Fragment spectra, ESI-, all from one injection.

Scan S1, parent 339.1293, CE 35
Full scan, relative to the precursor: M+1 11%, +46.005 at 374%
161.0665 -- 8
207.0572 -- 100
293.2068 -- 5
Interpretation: The ion is C13H23O10-. This scan alone may not settle the call. Some main peaks are unassigned, so the spectrum may be mixed. RT 25.3 min.

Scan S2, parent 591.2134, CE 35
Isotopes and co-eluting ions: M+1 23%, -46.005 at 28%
281.2109 -- 20
295.2119 -- 100 "C14H31O6-"
365.9824 -- 4
370.3313 -- 5
397.3358 -- 16
426.1918 -- 3
459.3561 -- 6
499.2432 -- 11
501.5322 -- 5
507.3423 -- 4
531.0344 -- 7
545.1409 -- 6
572.7750 -- 15
Interpretation: Tentative composition C22H39O18-. RT 25.3 min.

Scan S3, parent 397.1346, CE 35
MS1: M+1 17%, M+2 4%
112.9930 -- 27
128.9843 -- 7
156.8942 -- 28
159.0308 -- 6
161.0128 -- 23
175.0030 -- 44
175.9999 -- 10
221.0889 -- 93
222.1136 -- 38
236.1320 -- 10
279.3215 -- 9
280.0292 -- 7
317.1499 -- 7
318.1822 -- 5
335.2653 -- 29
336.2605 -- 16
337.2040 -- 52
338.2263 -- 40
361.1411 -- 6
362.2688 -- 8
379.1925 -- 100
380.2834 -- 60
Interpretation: The ion is C15H25O12-. This scan alone may not settle the call. Some main peaks are unassigned, so the spectrum may be mixed. RT 25.3 min.

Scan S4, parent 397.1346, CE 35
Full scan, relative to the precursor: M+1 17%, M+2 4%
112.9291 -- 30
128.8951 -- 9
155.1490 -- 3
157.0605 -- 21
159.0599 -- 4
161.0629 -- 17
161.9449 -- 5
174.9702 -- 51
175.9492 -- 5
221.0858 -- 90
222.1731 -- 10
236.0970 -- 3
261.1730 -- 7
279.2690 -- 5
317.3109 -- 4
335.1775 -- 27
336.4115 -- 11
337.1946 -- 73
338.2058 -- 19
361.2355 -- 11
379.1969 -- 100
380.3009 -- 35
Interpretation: The ion is C15H25O12-. This scan alone may not settle the call. Some main peaks are unassigned, so the spectrum may be mixed. RT 25.4 min.

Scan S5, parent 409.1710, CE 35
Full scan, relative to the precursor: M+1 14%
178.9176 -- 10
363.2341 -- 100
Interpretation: Tentative composition C17H29O11-. This scan alone may not settle the call. Some main peaks are unassigned, so the spectrum may be mixed. RT 25.4 min.

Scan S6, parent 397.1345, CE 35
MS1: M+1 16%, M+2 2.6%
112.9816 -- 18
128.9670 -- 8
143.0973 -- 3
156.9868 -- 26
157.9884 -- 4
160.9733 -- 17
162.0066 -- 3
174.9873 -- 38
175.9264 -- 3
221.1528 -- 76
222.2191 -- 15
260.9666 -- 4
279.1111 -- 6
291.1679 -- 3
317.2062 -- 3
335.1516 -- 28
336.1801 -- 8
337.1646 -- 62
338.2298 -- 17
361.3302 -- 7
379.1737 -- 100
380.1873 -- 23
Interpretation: The ion is C15H25O12-. This scan alone may not settle the call. Some main peaks are unassigned, so the spectrum may be mixed. RT 25.5 min.

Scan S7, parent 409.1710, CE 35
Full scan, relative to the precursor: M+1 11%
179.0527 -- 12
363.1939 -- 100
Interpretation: Tentative composition C17H29O11-. This scan alone may not settle the call. Some main peaks are unassigned, so the spectrum may be mixed. RT 25.5 min.

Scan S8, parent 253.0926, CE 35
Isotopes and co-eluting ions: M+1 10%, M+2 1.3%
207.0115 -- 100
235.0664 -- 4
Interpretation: Tentative composition C9H17O8-. Some main peaks are unassigned, so the spectrum may be mixed. RT 25.5 min.

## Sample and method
Listed for the study as a whole: Petroselinum crispum, blank sample
Acquired on: LTQ-FT (Thermo Fisher Scientific)
Sample metadata: tissue: shoot; cultivar: Paramount; organism: Petroselinum crispum
Dataset: LC-MS analysis of parsley
